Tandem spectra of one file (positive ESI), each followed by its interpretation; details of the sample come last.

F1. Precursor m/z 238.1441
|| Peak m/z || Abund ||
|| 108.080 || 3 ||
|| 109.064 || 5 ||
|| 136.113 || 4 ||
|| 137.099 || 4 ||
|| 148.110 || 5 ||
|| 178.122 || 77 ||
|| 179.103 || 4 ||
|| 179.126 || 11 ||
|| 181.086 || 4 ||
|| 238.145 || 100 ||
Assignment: Ion C13H20NO3+, likely [M+H]+ of C13H19NO3; structure open. This scan alone may not settle the call. RT = 4.9 min.
Peaks: 108.080 C7H10N+ loss of C6H10O3 | 136.113 C9H14N+ loss of C4H6O3 | 178.122 C11H16NO+ loss of C2H4O2 | 181.086 C10H13O3+ loss of C3H7N | 238.145 C13H20NO3+ (precursor)

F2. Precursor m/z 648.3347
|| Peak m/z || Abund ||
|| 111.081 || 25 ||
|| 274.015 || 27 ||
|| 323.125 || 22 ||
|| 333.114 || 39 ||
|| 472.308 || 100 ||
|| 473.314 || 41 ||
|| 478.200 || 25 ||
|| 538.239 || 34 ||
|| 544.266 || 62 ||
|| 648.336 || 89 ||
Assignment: Best ion formula, uncertain: C32H51NNaO11+. This scan alone may not settle the call. RT = 4.9 min

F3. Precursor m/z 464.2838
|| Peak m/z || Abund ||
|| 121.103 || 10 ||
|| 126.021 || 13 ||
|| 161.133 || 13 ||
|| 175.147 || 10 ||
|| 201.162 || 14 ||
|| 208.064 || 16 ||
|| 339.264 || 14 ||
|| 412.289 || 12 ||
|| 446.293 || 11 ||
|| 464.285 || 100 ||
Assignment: Ion formula C26H42NO4S+; adduct and structure open. RT = 4.9 min

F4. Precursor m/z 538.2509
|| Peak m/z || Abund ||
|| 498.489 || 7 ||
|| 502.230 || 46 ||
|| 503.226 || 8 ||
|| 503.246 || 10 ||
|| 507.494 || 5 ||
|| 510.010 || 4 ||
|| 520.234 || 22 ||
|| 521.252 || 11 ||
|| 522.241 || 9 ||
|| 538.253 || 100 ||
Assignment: Best ion formula, uncertain: C30H34F2N3O4+. RT = 4.9 min

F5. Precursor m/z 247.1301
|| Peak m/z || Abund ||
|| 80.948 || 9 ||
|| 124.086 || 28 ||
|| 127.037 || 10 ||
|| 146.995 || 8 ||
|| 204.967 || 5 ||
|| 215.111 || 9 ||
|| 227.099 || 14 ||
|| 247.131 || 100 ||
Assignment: Best ion formula, uncertain: C13H20NaO3+. This ion alone may not settle the call. RT = 5.0 min

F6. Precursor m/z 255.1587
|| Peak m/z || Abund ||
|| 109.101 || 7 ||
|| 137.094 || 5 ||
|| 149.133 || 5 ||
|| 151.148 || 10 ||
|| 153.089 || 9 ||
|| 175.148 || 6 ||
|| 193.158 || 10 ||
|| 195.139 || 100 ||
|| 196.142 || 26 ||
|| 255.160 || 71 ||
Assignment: Ion C14H23O4+, likely [M+H]+ of C14H22O4; structure open. RT = 5.0 min.
Peaks: 109.101 C8H13+ loss of C6H10O4 | 149.133 C11H17+ loss of C3H6O4 | 151.148 C11H19+ loss of C3H4O4 | 175.148 C13H19+ loss of CH4O4 | 193.158 C13H21O+ loss of CH2O3 | 195.139 C12H19O2+ loss of C2H4O2 | 255.160 C14H23O4+ (precursor)

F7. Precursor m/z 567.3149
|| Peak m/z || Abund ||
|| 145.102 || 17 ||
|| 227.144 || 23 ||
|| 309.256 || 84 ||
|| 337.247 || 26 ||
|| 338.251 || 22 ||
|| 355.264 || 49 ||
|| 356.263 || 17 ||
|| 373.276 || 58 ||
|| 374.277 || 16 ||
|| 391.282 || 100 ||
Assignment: Ion formula C30H47O10+; adduct and structure open. This scan alone may not settle the call. RT = 5.0 min

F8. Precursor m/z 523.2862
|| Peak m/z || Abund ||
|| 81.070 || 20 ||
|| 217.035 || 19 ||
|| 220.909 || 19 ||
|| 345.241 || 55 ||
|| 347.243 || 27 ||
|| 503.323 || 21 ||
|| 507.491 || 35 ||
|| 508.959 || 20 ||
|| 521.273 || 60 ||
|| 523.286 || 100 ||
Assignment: Best ion formula, uncertain: C26H44NaO9+. This scan alone may not settle the call. RT = 5.0 min

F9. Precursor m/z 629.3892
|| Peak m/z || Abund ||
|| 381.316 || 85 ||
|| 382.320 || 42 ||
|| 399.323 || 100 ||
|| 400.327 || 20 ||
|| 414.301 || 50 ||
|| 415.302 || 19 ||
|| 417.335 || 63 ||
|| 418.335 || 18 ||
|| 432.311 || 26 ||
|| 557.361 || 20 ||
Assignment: Best ion formula, uncertain: C33H57O11+. This scan alone may not settle the call. RT = 5.0 min

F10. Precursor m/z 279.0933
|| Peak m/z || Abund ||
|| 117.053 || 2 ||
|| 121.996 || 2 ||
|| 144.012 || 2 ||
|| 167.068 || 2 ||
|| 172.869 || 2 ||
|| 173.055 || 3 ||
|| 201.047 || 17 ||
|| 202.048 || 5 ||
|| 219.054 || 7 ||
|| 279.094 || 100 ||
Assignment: Ion formula C18H16OP+; adduct and structure open. RT = 5.0 min

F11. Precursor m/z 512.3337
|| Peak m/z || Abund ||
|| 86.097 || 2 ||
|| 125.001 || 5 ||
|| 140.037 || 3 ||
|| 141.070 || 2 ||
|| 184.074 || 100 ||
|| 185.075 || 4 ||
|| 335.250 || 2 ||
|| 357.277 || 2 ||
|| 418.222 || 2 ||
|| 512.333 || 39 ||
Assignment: Best ion formula, uncertain: C24H51NO8P+. This scan alone may not settle the call. RT = 5.0 min

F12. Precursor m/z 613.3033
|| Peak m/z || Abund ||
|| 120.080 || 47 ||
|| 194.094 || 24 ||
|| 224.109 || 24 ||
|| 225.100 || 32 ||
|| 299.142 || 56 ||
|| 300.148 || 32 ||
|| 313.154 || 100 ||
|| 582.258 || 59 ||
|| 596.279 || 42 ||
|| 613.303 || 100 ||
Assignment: Best ion formula, uncertain: C35H41N4O6+. Likely class: Tetrapyrroles and derivatives. RT = 5.2 min.
Candidates for C35H40N4O6 [M+H]+, with the chance of each: C=CC1=C(C)C(=Cc2[nH]c(Cc3[nH]c(C=C4NC(=O)C(C)=C4C=C)c(C)c3CCC(=O)OC)c(CCC(=O)OC)c2C)NC1=O: 0.14 | C=C=c1c(C)c(O)[nH]c1=Cc1[nH]c(Cc2[nH]c(C=c3[nH]c(O)c(C)c3=C=C)c(C)c2CC(C)C(=O)O)c(CC(C)C(=O)O)c1C: 0.07 | other: 0.79
Peaks: 120.080 C8H10N+ | 194.094 C11H14O3+• | 225.100 C11H15NO4+• | 300.148 C20H18N3+ | 313.154 C18H21N2O3+ | 582.258 C34H36N3O6+ loss of CH5N | 613.303 C35H41N4O6+ (precursor)

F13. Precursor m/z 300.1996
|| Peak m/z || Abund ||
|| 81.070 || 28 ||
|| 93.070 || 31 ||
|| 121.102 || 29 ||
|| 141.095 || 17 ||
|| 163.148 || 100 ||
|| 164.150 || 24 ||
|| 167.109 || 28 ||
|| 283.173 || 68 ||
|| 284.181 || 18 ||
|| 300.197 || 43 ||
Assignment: Best ion formula, uncertain: C16H30NO2S+. RT = 5.2 min

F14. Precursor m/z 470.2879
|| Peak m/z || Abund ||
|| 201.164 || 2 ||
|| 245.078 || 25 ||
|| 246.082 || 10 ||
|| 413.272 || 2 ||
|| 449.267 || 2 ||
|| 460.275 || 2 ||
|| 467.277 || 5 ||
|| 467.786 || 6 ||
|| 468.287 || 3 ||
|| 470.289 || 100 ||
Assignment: Best ion formula, uncertain: C26H41NNaO5+. This ion alone may not settle the call. RT = 5.2 min.
Peaks: 201.164 C15H21+ | 245.078 C12H14NaO4+

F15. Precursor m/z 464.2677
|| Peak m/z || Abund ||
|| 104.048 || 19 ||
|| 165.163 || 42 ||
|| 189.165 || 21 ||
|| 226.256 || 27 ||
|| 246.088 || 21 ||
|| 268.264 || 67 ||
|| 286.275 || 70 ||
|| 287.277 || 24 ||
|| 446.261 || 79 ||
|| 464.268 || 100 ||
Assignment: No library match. Formula: undetermined. RT = 5.3 min

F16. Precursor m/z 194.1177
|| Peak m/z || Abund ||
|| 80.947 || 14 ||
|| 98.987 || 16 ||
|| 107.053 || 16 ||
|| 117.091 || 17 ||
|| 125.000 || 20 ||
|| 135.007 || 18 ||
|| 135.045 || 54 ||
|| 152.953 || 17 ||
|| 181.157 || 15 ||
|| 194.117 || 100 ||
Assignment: Ion formula C11H16NO2+; adduct and structure open. RT = 5.3 min

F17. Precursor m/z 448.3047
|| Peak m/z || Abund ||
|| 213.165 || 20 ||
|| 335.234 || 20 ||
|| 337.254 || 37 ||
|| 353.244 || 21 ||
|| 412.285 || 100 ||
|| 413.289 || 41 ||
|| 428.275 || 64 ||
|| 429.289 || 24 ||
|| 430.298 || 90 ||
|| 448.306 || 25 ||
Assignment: Best ion formula, uncertain: C26H42NO5+. RT = 5.4 min

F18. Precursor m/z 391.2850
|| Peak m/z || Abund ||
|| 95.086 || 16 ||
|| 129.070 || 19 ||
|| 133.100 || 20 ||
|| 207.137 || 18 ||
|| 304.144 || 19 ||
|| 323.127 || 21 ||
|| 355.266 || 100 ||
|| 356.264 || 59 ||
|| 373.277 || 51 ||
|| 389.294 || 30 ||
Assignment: Best ion formula, uncertain: C24H39O4+. Much of the strong signal is not assigned to this ion. RT = 5.4 min

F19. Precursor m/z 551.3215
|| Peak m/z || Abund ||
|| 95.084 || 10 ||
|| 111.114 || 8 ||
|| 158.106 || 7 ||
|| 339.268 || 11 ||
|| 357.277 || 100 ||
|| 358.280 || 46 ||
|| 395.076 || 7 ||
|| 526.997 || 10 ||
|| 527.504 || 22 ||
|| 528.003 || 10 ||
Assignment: Ion formula C30H47O9+; adduct and structure open. RT = 5.4 min

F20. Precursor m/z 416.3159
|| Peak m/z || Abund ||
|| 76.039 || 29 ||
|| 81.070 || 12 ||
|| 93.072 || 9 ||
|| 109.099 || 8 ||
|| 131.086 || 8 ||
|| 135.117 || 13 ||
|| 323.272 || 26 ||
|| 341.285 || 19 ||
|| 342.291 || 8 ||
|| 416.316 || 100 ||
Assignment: Ion formula C26H42NO3+; adduct and structure open. May be an in-source fragment. RT = 5.4 min

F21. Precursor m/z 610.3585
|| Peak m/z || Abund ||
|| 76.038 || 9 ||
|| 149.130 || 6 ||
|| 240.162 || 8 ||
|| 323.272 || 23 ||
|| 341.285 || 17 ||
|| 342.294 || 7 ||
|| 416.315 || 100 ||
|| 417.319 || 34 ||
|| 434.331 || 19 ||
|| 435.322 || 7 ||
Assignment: [M+H]+ of C32H51NO10; a weak lead is CC(CCC(=O)NCC(=O)O)C1CCC2C3CCC4CC(OC5OC(C(=O)O)C(O)C(O)C5O)CCC4(C)C3CCC12C or something close to it. Likely class: Steroids and steroid derivatives. RT = 5.5 min.
Candidates for C32H51NO10 [M+H]+, with the chance of each: CC(CCC(=O)NCC(=O)O)C1CCC2C3CCC4CC(OC5OC(C(=O)O)C(O)C(O)C5O)CCC4(C)C3CCC12C: 0.40 | other: 0.60
Peaks: 323.272 C24H35+ | 416.315 C26H42NO3+ loss of C6H10O7

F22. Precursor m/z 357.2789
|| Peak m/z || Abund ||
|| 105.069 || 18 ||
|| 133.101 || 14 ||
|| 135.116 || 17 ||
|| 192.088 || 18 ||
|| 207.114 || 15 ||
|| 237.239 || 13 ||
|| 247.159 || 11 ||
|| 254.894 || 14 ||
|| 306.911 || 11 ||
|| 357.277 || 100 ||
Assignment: Best ion formula, uncertain: C24H37O2+. RT = 5.5 min

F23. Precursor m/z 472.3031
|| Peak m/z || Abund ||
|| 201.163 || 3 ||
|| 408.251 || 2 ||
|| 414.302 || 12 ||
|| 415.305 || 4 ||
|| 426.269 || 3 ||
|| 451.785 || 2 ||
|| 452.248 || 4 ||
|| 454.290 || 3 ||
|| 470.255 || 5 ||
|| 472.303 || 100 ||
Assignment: Ion formula C26H43NNaO5+; adduct and structure open. RT = 5.5 min

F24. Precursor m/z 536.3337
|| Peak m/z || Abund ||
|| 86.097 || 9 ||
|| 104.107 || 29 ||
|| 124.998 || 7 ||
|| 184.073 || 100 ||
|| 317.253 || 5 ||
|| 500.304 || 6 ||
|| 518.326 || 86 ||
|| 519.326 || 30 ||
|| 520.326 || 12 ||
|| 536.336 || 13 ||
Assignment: Ion C26H51NO8P+, likely [M+H]+ of C26H50NO8P; structure open. This scan alone may not settle the call. RT = 5.6 min.
Peaks: 104.107 C5H14NO+ | 184.073 C5H15NO4P+ | 536.336 C26H51NO8P+ (precursor)

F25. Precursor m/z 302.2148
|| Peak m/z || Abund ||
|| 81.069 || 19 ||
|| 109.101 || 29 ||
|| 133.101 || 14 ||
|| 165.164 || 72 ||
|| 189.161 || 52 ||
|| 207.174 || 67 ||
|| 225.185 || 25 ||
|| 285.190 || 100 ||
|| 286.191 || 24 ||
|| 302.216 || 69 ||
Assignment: Best ion formula, uncertain: C16H32NO2S+. This scan alone may not settle the call. RT = 5.6 min.
Peaks: 109.101 C8H13+ loss of C8H19NO2S | 133.101 C10H13+ loss of C6H19NO2S | 165.164 C12H21+ loss of C4H11NO2S | 207.174 C14H23O+ loss of C2H9NOS | 225.185 C14H25O2+ loss of C2H7NS | 302.216 C16H32NO2S+ (precursor)

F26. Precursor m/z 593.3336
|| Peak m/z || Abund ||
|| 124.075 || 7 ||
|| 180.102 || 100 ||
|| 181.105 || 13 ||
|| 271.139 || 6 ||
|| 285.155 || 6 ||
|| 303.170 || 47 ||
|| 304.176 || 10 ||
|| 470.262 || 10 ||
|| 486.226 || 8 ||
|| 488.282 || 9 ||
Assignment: [M+H]+ of C33H44N4O6; best candidate, uncertain: Urobilinogen, CCC1=C(C)C(Cc2[nH]c(Cc3[nH]c(CC4NC(=O)C(C)=C4CC)c(C)c3CCC(=O)O)c(CCC(=O)O)c2C)NC1=O. Likely class: Tetrapyrroles and derivatives. RT = 5.6 min.
Candidates for C33H44N4O6 [M+H]+, with the chance of each: Urobilinogen, CCC1=C(C)C(Cc2[nH]c(Cc3[nH]c(CC4NC(=O)C(C)=C4CC)c(C)c3CCC(=O)O)c(CCC(=O)O)c2C)NC1=O: 0.57 | CCC1=C(C)C(Cc2[nH]c(Cc3[nH]c(CC4NC(=O)C(CC)=C4C)c(C)c3CCC(=O)O)c(CCC(=O)O)c2C)NC1=O: 0.05 | other: 0.38
Peaks: 124.075 C7H10NO+ | 180.102 C10H14NO2+ | 271.139 C11H19N4O4+ | 285.155 C12H21N4O4+ | 303.170 C17H23N2O3+ | 486.226 C30H32NO5+ loss of C3H13N3O

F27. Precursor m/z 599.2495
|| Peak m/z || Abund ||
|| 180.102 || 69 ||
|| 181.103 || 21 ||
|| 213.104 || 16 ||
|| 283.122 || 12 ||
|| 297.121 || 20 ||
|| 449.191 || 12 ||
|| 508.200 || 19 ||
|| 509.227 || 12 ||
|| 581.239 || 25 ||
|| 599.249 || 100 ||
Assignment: Best ion formula, uncertain: C33H35N4O7+. This scan alone may not settle the call. RT = 5.6 min.
Peaks: 180.102 C10H14NO2+ | 283.122 C20H15N2+ | 297.121 C14H19NO6+• | 508.200 C31H28N2O5+• | 581.239 C33H33N4O6+ loss of H2O | 599.249 C33H35N4O7+ (precursor)

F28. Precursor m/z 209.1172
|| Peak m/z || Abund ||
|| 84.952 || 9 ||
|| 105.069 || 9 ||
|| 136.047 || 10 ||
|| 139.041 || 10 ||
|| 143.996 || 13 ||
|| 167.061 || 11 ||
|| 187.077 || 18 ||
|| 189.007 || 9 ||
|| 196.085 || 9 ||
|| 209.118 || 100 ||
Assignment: Ion C12H17O3+, likely [M+H]+ of C12H16O3; structure open. RT = 5.7 min

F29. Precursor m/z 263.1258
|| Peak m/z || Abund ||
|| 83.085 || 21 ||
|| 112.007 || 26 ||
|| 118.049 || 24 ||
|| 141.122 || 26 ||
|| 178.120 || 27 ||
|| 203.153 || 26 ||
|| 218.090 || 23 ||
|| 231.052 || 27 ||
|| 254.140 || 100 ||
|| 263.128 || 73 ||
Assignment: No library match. Formula: undetermined. Low-mass fragments fit 83.085 C6H11+. RT = 5.7 min

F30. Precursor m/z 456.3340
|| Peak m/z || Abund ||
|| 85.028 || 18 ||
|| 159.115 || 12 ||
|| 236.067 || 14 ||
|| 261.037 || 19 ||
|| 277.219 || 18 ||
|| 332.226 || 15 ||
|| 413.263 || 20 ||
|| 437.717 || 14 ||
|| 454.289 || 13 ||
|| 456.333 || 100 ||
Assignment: Best ion formula, uncertain: C25H46NO6+. This scan alone may not settle the call. RT = 5.7 min

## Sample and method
Source: Homo sapiens
Instrument: maXis 4G
Preparation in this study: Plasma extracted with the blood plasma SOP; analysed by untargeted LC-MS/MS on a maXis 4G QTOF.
Material: blood plasma
Clinical group: liver cirrhosis
Data set: Nobel twin study blood plasma
